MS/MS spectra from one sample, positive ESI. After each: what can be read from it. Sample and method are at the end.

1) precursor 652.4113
89.0603; 100% [C4H9O2+ (piece *CCOCCO)]
133.0860; 65%
177.1121; 18% [C8H17O4+ (piece *CCOCCOCCOCCO)]
87.0447; 15% [C4H7O2+]
131.0704; 5% [C6H11O3+]
635.3849; 4% [C28H59O15+]
175.0966; 3%
221.1383; 3%
117.0912; 2%
176.1181; 1%
283.1752; 1%
Result: [M+NH4]+ of C28H58O15, probably HO-PEG14-OH, OCCOCCOCCOCCOCCOCCOCCOCCOCCOCCOCCOCCOCCOCCO. Class: Organooxygen compounds. RT = 4.8 min.
Candidates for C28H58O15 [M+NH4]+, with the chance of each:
- 0.86 HO-PEG14-OH, OCCOCCOCCOCCOCCOCCOCCOCCOCCOCCOCCOCCOCCOCCO
- 0.14 not listed

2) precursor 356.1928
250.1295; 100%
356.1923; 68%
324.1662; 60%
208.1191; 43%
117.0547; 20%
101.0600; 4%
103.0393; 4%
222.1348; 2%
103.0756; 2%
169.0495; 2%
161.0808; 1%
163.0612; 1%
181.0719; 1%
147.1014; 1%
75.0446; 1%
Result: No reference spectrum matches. No confident formula. Losses from the precursor: CH4O to 324.1662. Fragments with one fitting formula: 117.0547 C5H9O3+. RT = 4.8 min

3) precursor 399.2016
95.0496; 100% [C6H7O+]
83.0498; 77% [C5H7O+]
149.0962; 68%
147.0805; 63% [C10H11O+]
135.0805; 60%
121.0650; 59% [C8H9O+]
137.0598; 56% [C8H9O2+]
109.0651; 56% [C7H9O+]
399.2021; 49% [C20H31O8+ precursor]
163.1117; 45% [C11H15O+]
93.0704; 44% [C7H9+]
125.0599; 43% [C7H9O2+]
107.0859; 43% [C8H11+]
123.0443; 41% [C7H7O2+]
159.0805; 41% [C11H11O+]
205.1224; 40% [C13H17O2+]
123.0807; 39%
163.0754; 39% [C10H11O2+]
Result: Tentative composition C20H31O8+. RT = 4.8 min

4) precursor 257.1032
257.1033; 100% [C13H13N4O2+ precursor]
186.1025; 38% [C11H12N3+]
214.0974; 23% [C12H12N3O+]
197.1171; 2%
221.1172; 2%
193.1224; 2%
242.1047; 2%
239.1270; 1%
179.1066; 1%
159.0915; 1%
171.0790; 1%
97.0652; 1%
133.1012; 1%
151.1118; 1%
109.1015; 1%
175.1117; 1%
161.0959; 1%
95.0496; 1%
Result: [M+H]+ of C13H12N4O2; a weak lead is Lumiflavin, Cc1cc2nc3c(O)nc(=O)nc-3n(C)c2cc1C or something close to it. RT = 4.8 min.
Candidates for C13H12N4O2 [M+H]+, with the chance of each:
- 0.34 Lumiflavin, Cc1cc2nc3c(O)nc(=O)nc-3n(C)c2cc1C
- 0.66 not listed

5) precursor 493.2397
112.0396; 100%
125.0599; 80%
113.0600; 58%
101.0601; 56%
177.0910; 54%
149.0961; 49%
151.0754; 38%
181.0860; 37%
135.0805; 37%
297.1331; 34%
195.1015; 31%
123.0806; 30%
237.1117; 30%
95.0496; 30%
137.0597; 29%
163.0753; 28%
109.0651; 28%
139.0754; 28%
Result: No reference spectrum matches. Tentative formulas, best first: C21H37N2O11+, score 0.45. Fragments with one fitting formula: 151.0754 C9H11O2+, 139.0754 C8H11O2+, 137.0597 C8H9O2+, 125.0599 C7H9O2+, 113.0600 C6H9O2+, 112.0396 C5H6NO2+, 109.0651 C7H9O+, 101.0601 C5H9O2+, 95.0496 C6H7O+. RT = 4.9 min

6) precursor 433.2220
109.0287; 100% [C6H5O2+]
167.0702; 48% [C9H11O3+]
83.0497; 44% [C5H7O+]
137.0597; 41% [C8H9O2+]
95.0496; 41% [C6H7O+]
125.0598; 39% [C7H9O2+]
109.0651; 39% [C7H9O+]
113.0599; 35% [C6H9O2+]
99.0444; 34% [C5H7O2+]
149.0961; 33%
97.0652; 28% [C6H9O+]
231.1377; 28% [C15H19O2+]
201.1273; 27% [C14H17O+]
147.0804; 25% [C10H11O+]
121.0649; 24% [C8H9O+]
135.0804; 24%
189.1273; 22% [C13H17O+]
85.0289; 21% [C4H5O2+]
Result: C24H33O7+; most likely C24H32O7 as [M+H]+. No structure assigned. RT = 4.9 min

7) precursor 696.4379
89.0603; 100% [C4H9O2+ (piece *CCOCCO)]
133.0861; 65%
177.1122; 17% [C8H17O4+ (piece *CCOCCOCCOCCO)]
87.0447; 16% [C4H7O2+]
131.0705; 6% [C6H11O3+]
175.0967; 4%
679.4108; 3%
221.1384; 3%
117.0913; 2%
107.0708; 1%
283.1751; 1%
Result: [M+NH4]+ of C30H62O16, probably HO-PEG15-OH, OCCOCCOCCOCCOCCOCCOCCOCCOCCOCCOCCOCCOCCOCCOCCO. Class: Organooxygen compounds. RT = 4.9 min.
Candidates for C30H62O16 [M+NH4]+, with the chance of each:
- 0.89 HO-PEG15-OH, OCCOCCOCCOCCOCCOCCOCCOCCOCCOCCOCCOCCOCCOCCOCCO
- 0.11 not listed

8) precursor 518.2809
117.0549; 100% [C5H9O3+]
103.0394; 55% [C4H7O3+]
161.0809; 11% [C7H13O4+]
89.0603; 8% [C4H9O2+]
103.0757; 6% [C5H11O2+]
87.0446; 6% [C4H7O2+]
133.0860; 6%
147.0652; 6% [C6H11O4+]
329.1131; 5%
235.1174; 3%
518.2844; 3% [C21H44NO13+ precursor]
131.0704; 2%
147.1016; 2%
191.0915; 2%
361.1394; 2%
207.1225; 2%
249.1329; 2%
163.0967; 2%
Result: [M+NH4]+ of C21H40O13; best candidate, uncertain: COC(=O)COCCOCCOCCOCCOCCOCCOCCOCCOCC(=O)O. Class: Carboxylic acids and derivatives. RT = 4.9 min.
Candidates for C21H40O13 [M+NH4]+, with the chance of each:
- 0.67 COC(=O)COCCOCCOCCOCCOCCOCCOCCOCCOCC(=O)O
- 0.33 not listed

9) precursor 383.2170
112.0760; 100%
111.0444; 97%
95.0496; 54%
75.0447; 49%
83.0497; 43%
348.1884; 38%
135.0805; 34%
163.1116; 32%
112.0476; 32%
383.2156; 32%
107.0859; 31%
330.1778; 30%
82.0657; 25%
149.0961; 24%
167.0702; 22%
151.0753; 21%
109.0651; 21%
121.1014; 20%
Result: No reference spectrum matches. Tentative formulas, best first: C19H31N2O6+, score 0.09. Fragments with one fitting formula: 167.0702 C9H11O3+, 163.1116 C11H15O+, 151.0753 C9H11O2+, 112.0760 C6H10NO+, 111.0444 C6H7O2+, 109.0651 C7H9O+, 107.0859 C8H11+, 95.0496 C6H7O+. RT = 4.9 min

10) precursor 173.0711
118.0654; 100% [C8H8N+]
145.0759; 81% [C9H9N2+]
173.0711; 74% [C10H9N2O+ precursor]
97.0653; 57%
115.0757; 30%
91.0548; 23% [C7H7+]
145.1009; 21%
127.0756; 20%
131.0856; 17%
116.0498; 16% [C8H6N+]
113.0601; 15%
95.0496; 13% [C6H7O+]
109.1015; 11%
85.0654; 9%
117.0701; 8% [C9H9+]
158.1091; 7%
79.0548; 7% [C6H7+]
75.0447; 6%
Result: Tentative composition C10H9N2O+. RT = 5.0 min

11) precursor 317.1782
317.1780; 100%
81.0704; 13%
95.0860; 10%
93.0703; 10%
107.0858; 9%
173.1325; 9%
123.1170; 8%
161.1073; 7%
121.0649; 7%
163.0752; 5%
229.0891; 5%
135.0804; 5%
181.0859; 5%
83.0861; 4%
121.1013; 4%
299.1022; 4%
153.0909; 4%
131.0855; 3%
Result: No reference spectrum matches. No confident formula. Fragments with one fitting formula: 173.1325 C13H17+, 161.1073 C10H13N2+, 153.0909 C9H13O2+, 131.0855 C10H11+, 123.1170 C9H15+, 107.0858 C8H11+, 95.0860 C7H11+, 93.0703 C7H9+. RT = 5.0 min

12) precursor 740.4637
89.0603; 100% [C4H9O2+ (piece *CCOCCO)]
133.0861; 63%
87.0447; 18% [C4H7O2+]
177.1123; 16% [C8H17O4+ (piece *CCOCCOCCOCCO)]
131.0705; 5% [C6H11O3+]
175.0968; 3%
723.4381; 3%
221.1383; 2%
117.0913; 2%
107.0708; 2%
283.1749; 1%
113.0601; 1%
740.4675; 1% [C32H70NO17+ precursor]
Result: [M+NH4]+ of C32H66O17, probably HO-PEG16-OH, OCCOCCOCCOCCOCCOCCOCCOCCOCCOCCOCCOCCOCCOCCOCCOCCO. Class: Organooxygen compounds. RT = 5.0 min.
Candidates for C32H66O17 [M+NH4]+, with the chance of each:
- 0.84 HO-PEG16-OH, OCCOCCOCCOCCOCCOCCOCCOCCOCCOCCOCCOCCOCCOCCOCCOCCO
- 0.16 not listed

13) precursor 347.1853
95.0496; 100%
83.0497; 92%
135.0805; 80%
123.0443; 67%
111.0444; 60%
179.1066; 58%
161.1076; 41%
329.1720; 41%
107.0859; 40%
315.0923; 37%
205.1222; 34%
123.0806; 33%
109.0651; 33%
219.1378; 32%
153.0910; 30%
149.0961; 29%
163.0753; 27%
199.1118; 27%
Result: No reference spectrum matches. No confident formula. Fragments with one fitting formula: 161.1076 C10H13N2+, 153.0910 C9H13O2+, 123.0443 C7H7O2+, 111.0444 C6H7O2+, 109.0651 C7H9O+, 107.0859 C8H11+, 95.0496 C6H7O+. RT = 5.0 min

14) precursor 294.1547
87.0446; 100% [C4H7O2+]
173.0810; 42% [C8H13O4+]
105.0550; 40% [C4H9O3+]
155.0703; 40% [C8H11O3+]
191.0914; 28% [C8H15O5+]
276.1231; 10%
259.1176; 6% [C12H19O6+]
258.1125; 6%
150.0911; 5% [C9H12NO+]
277.1276; 3%
190.0858; 2%
248.1281; 2%
204.1017; 2%
230.1170; 2%
138.0912; 2%
83.0497; 2%
131.0706; 2%
241.1067; 1%
Result: [M+NH4]+ of C12H20O7; best candidate, uncertain: 3R-[3R-(3R-Hydroxybutyryloxy)-butyryloxy)buteric acid, CC(O)CC(=O)OC(C)CC(=O)OC(C)CC(=O)O. RT = 5.0 min.
Candidates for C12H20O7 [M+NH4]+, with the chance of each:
- 0.70 3R-[3R-(3R-Hydroxybutyryloxy)-butyryloxy)buteric acid, CC(O)CC(=O)OC(C)CC(=O)OC(C)CC(=O)O
- 0.30 not listed

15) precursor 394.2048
88.0399; 100% [C3H6NO2+]
249.1308; 23% [C15H21OS+]
167.1067; 20% [C10H15O2+]
394.2039; 17% [C21H32NO4S+ precursor]
121.1014; 13%
172.0427; 6% [C7H10NO2S+]
197.1326; 6% [C15H17+]
233.1535; 5% [C15H21O2+]
93.0704; 4% [C7H9+]
336.1630; 4%
376.1927; 4%
147.1169; 3%
119.0859; 3%
105.0703; 3%
149.0963; 3%
157.1012; 3%
318.1517; 2%
294.1160; 2%
Result: Tentative composition C21H32NO4S+. RT = 5.1 min

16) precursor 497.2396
188.1182; 100% [C11H14N3+]
163.1117; 66% [C11H15O+]
223.1328; 31% [C13H19O3+]
167.0703; 24% [C9H11O3+]
232.1080; 21% [C12H14N3O2+]
214.0975; 15% [C12H12N3O+]
205.1223; 14% [C13H17O2+]
229.1082; 9% [C12H13N4O+]
125.0599; 8% [C7H9O2+]
258.0872; 7% [C13H12N3O3+]
161.1074; 6% [C10H13N2+]
275.1138; 5% [C13H15N4O3+]
231.1235; 3%
121.1013; 3%
181.1224; 3%
145.1012; 3%
137.0597; 2%
107.0859; 2%
Result: Tentative composition C26H33N4O6+. RT = 5.1 min

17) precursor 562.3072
117.0549; 100% [C5H9O3+]
103.0394; 57% [C4H7O3+]
89.0603; 13% [C4H9O2+]
161.0809; 11% [C7H13O4+]
133.0861; 10%
87.0446; 8% [C4H7O2+]
167.1068; 7% [C10H15O2+]
147.0652; 6% [C6H11O4+]
103.0757; 5% [C5H11O2+]
131.0705; 3%
235.1170; 3%
562.3128; 3% [C23H48NO14+ precursor]
177.1122; 2%
191.0915; 2%
95.0497; 2%
147.1016; 2%
249.1331; 2%
207.1222; 2%
Result: [M+NH4]+ of C23H44O14; best candidate, uncertain: COC(=O)COCCOCCOCCOCCOCCOCCOCCOCCOCCOCC(=O)O. Class: Carboxylic acids and derivatives. RT = 5.1 min.
Candidates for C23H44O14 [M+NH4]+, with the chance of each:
- 0.62 COC(=O)COCCOCCOCCOCCOCCOCCOCCOCCOCCOCC(=O)O
- 0.38 not listed

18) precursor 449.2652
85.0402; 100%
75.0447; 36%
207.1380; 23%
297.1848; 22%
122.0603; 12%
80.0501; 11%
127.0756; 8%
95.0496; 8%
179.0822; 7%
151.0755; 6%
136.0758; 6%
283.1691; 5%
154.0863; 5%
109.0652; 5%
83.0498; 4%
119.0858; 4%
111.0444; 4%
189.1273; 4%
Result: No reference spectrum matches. No confident formula. Fragments with one fitting formula: 151.0755 C9H11O2+, 136.0758 C8H10NO+, 127.0756 C7H11O2+, 122.0603 C7H8NO+, 95.0496 C6H7O+. RT = 5.1 min

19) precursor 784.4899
89.0603; 100% [C4H9O2+ (piece *CCOCCO)]
133.0861; 62%
87.0447; 21% [C4H7O2+]
177.1123; 15% [C8H17O4+ (piece *CCOCCOCCOCCO)]
131.0705; 6% [C6H11O3+]
175.0967; 4%
117.0913; 3%
221.1382; 2%
767.4625; 2%
113.0600; 1%
107.0708; 1%
283.1751; 1%
Result: [M+NH4]+ of C34H70O18, probably HO-PEG17-OH, OCCOCCOCCOCCOCCOCCOCCOCCOCCOCCOCCOCCOCCOCCOCCOCCOCCO. Class: Organooxygen compounds. RT = 5.1 min.
Candidates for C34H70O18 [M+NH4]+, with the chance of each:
- 0.87 HO-PEG17-OH, OCCOCCOCCOCCOCCOCCOCCOCCOCCOCCOCCOCCOCCOCCOCCOCCOCCO
- 0.13 not listed

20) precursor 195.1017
195.1007; 100% [C11H15O3+ precursor]
177.1018; 79%
135.0805; 24%
149.0961; 22%
153.0909; 20% [C9H13O2+]
177.0905; 20% [C11H13O2+]
107.0858; 10% [C8H11+]
121.1013; 10%
93.0703; 7% [C7H9+]
109.0650; 6% [C7H9O+]
151.1116; 4% [C10H15O+]
111.0443; 4% [C6H7O2+]
131.0855; 4% [C10H11+]
121.0649; 4% [C8H9O+]
135.1166; 3%
177.1268; 3%
83.0496; 2%
91.0546; 2%
Result: Ion formula C11H15O3+; adduct and structure open. RT = 5.1 min

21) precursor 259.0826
259.0828; 100% [C12H11N4O3+ precursor]
242.0797; 15% [C12H10N4O2+•]
216.0770; 11% [C11H10N3O2+]
217.0709; 5%
188.0819; 4% [C10H10N3O+]
231.1127; 4%
215.0920; 4% [C11H11N4O+]
171.0794; 3% [C10H9N3+•]
175.0754; 3%
232.0716; 3% [C11H10N3O3+]
124.0758; 3%
244.0712; 3%
231.0877; 2% [C11H11N4O2+]
213.1276; 2%
172.0872; 2% [C10H10N3+]
123.0807; 2%
217.1210; 2%
139.0754; 2%
Result: C12H11N4O3+; most likely C12H10N4O3 as [M+H]+. No structure assigned. RT = 5.2 min

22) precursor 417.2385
179.0816; 100% [C9H11N2O2+]
136.0758; 92% [C8H10NO+]
122.0603; 91% [C7H8NO+]
154.0863; 34% [C8H12NO2+]
151.0754; 30% [C9H11O2+]
197.0924; 14% [C9H13N2O3+]
118.1104; 13%
207.1379; 13% [C13H19O2+]
269.1774; 12% [C18H23NO+•]
165.0660; 9% [C8H9N2O2+]
307.1692; 7% [C21H23O2+]
95.0496; 7% [C6H7O+]
180.0654; 7% [C9H10NO3+]
87.0684; 6%
108.0812; 6% [C7H10N+]
325.1797; 6% [C21H25O3+]
312.1830; 6%
417.2426; 5% [C23H33N2O5+ precursor]
Result: Tentative composition C23H33N2O5+. RT = 5.2 min

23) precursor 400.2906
89.0602; 100% [C4H9O2+]
133.0860; 63%
103.0758; 62% [C5H11O2+]
147.1016; 41% [C7H15O3+]
383.2639; 37% [C18H39O8+]
191.1277; 26% [C9H19O4+]
115.0756; 18% [C6H11O2+]
117.0913; 18% [C6H13O2+]
75.0447; 18% [C3H7O2+]
161.1173; 16% [C8H17O3+]
205.1433; 16% [C10H21O4+]
101.0601; 14% [C5H9O2+]
173.1174; 12% [C9H17O3+]
325.2220; 10% [C15H33O7+]
249.1696; 9%
267.1801; 9% [C12H27O6+]
87.0446; 9% [C4H7O2+]
113.0600; 7% [C6H9O2+]
Result: C18H42NO8+; most likely C18H38O8 as [M+NH4]+. No structure assigned. Class: Organooxygen compounds. RT = 5.2 min

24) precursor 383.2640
133.0861; 100%
75.0447; 65% [C3H7O2+]
89.0603; 44% [C4H9O2+]
115.0757; 42% [C6H11O2+]
173.1173; 31% [C9H17O3+]
191.1277; 29% [C9H19O4+]
103.0758; 29% [C5H11O2+]
97.0653; 28% [C6H9O+]
163.1118; 27% [C11H15O+]
113.0601; 26% [C6H9O2+]
117.0913; 25% [C6H13O2+]
95.0497; 22% [C6H7O+]
83.0498; 20% [C5H7O+]
99.0809; 18% [C6H11O+]
125.0599; 16% [C7H9O2+]
141.0547; 16% [C7H9O3+]
99.0445; 15% [C5H7O2+]
211.1319; 14%
Result: [M+H]+ of C18H38O8; a weak lead is CC(O)COC(C)COCC(COCC(C)OC(C)CO)OCC(C)O or something close to it. RT = 5.2 min

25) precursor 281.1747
263.1280; 100%
195.1016; 84% [C11H15O3+]
109.1015; 79% [C8H13+]
125.0599; 78% [C7H9O2+]
221.1169; 71% [C13H17O3+]
203.1066; 64% [C13H15O2+]
245.1171; 58%
217.1222; 57% [C14H17O2+]
133.1013; 50%
175.1118; 50% [C12H15O+]
161.0961; 47% [C11H13O+]
107.0859; 46% [C8H11+]
235.1326; 44% [C14H19O3+]
263.1637; 41% [C16H23O3+]
119.0858; 40% [C9H11+]
109.0651; 40% [C7H9O+]
135.0805; 39%
149.0962; 38%
Result: Ion formula C16H25O4+; adduct and structure open. RT = 5.2 min

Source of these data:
Study organism: Bacillariophyta
Mass spectrometer: Q Exactive
Preparation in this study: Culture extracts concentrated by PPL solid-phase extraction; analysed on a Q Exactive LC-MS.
Extract: PPL solid-phase extraction
Data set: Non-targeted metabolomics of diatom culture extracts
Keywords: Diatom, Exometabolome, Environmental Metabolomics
